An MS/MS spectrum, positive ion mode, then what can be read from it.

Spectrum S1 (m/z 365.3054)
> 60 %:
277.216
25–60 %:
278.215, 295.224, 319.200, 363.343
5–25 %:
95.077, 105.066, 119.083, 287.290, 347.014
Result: The ion is C23H41O3+. Much of the strong signal is not assigned to this ion. tR 27.8 min.

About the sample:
The study covers: Salinispora, Pseudomonas stutzeri, Pseudomonas plecoglossicida, Bacillus velezensis
MS platform: micrOTOF-Q II
Preparation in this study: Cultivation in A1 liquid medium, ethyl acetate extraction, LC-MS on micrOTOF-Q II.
Material: culture extract
Medium: A1 liquid medium
Extract: ethyl acetate
Title: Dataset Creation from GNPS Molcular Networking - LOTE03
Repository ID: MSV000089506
